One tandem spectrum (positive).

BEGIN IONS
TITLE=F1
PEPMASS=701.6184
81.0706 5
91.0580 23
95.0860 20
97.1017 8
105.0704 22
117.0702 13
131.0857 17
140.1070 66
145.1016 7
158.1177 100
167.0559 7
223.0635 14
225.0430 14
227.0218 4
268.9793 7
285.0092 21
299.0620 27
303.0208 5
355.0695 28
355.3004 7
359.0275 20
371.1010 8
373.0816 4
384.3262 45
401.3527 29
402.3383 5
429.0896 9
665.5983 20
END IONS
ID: Likely formula C44H80N2O4 ([M+H]+, ion C44H81N2O4+). Likely class: Fatty Acyls. RT 11.9 min.
Annotated peaks: 81.0706 C6H9+; 95.0860 C7H11+; 97.1017 C7H13+; 105.0704 C8H9+; 117.0702 C9H9+; 131.0857 C10H11+; 140.1070 C8H14NO+; 145.1016 C11H13+; 158.1177 C8H16NO2+; 355.3004 C25H39O+; 384.3262 C26H42NO+; 401.3527 C26H45N2O+; 402.3383 C26H44NO2+; 665.5983 C44H77N2O2+ (loss of 2 H2O)

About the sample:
Source given for the study: environmental samples
MS platform: Q Exactive
Preparation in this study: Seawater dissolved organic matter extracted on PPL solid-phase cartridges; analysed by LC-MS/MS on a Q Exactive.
Setting: coastal survey (MBHUI)
Extract: PPL solid phase extraction
Material: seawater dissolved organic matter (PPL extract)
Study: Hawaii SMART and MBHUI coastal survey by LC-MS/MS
